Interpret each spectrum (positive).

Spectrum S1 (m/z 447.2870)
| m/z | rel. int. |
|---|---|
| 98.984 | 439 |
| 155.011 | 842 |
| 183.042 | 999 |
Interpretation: Ion formula probably C23H44O6P+. Another ion of the same compound would help confirm this. tR 471 s.

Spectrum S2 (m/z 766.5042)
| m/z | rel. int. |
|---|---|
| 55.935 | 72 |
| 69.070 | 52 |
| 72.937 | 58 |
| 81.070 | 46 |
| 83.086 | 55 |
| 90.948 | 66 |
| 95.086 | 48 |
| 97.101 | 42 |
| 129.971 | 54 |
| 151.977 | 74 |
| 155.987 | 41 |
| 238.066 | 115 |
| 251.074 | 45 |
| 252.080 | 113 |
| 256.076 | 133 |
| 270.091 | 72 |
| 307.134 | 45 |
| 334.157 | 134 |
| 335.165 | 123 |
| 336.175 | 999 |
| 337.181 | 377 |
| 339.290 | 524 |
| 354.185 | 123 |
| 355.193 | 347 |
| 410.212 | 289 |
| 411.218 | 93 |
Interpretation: Low-mass fragments fit 83.086 C6H11+, 69.070 C5H9+. tR 467 s.

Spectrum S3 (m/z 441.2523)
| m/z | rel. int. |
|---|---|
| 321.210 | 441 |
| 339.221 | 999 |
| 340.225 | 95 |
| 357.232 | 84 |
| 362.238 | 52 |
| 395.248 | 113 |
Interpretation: Losses from the precursor: CH2O2 to 395.248. Ranked ion formulas (unconfirmed): C21H37N4O4S+ (93% of fragment height). tR 470 s.

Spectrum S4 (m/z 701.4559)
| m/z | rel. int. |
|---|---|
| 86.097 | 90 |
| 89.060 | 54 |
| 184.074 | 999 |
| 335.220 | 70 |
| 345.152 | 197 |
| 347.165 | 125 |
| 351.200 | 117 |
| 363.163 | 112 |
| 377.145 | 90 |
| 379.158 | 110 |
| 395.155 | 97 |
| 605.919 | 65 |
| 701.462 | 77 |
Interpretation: Low-mass fragments fit 89.060 C4H9O2+, 86.097 C5H12N+. tR 471 s.

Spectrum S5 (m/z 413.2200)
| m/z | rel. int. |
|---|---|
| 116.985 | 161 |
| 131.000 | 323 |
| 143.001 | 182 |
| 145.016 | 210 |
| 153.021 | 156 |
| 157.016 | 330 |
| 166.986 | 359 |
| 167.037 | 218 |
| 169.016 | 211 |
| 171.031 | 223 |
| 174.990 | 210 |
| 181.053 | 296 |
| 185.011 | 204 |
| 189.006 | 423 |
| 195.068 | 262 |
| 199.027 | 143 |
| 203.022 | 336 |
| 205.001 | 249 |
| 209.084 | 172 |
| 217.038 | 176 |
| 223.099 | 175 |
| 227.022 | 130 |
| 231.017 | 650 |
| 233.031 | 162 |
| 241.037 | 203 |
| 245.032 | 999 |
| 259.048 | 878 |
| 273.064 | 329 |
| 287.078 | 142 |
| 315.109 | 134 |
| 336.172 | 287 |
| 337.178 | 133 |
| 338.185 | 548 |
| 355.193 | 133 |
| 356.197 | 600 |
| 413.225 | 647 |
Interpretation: Reads as calcium adduct ion (CaC18H35N3O5+). tR 467 s.

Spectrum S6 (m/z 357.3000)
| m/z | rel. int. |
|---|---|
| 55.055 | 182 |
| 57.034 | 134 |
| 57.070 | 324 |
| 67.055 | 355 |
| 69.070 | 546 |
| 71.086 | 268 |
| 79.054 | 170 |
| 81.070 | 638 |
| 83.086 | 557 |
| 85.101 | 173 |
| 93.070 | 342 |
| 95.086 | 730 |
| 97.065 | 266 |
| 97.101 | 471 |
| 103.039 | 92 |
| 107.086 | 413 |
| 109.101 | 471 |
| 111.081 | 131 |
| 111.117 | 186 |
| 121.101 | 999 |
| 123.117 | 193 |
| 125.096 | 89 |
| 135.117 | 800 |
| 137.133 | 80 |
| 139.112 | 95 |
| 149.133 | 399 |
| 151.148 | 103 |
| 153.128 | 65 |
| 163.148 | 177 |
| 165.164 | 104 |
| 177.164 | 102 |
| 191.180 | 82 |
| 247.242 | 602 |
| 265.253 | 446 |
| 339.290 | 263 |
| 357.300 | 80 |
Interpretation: Losses from the precursor: H2O to 339.290. Tentatively the lipid MG 18:1 (C21H40O4, [M+H]+). tR 466 s.

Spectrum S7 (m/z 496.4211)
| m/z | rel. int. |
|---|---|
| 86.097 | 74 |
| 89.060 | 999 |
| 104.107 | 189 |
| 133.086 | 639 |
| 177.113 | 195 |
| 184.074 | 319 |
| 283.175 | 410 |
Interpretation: Low-mass fragments fit 133.086 C6H13O3+, 104.107 C5H14NO+, 89.060 C4H9O2+, 86.097 C5H12N+. Possible markers: 133.086 (polyethylene glycol unit), 104.107 (choline), 89.060 (polyethylene glycol unit). tR 466 s.

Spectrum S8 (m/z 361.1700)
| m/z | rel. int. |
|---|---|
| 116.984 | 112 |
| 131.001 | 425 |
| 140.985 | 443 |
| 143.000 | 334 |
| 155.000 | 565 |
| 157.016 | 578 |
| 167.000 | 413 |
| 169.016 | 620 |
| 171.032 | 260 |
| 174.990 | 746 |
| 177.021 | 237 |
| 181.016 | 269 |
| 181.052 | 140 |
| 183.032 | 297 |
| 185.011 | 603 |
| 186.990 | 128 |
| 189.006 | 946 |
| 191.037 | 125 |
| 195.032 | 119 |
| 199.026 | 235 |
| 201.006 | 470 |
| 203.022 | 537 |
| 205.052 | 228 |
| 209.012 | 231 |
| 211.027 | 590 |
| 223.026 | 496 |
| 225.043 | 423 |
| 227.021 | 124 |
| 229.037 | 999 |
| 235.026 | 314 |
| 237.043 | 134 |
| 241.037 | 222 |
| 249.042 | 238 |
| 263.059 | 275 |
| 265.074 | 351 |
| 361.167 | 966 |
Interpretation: Reads as nickel adduct ion (NiC17H35O2S+). tR 468 s.

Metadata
Organism or sample type: Mus musculus
MS platform: Q Exactive
Preparation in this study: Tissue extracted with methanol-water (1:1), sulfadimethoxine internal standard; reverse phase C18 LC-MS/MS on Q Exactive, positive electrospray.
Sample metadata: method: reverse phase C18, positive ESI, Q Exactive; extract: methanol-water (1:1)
Data set: ABX 3D Mouse Plates 1-16
Keywords: 3DMouse
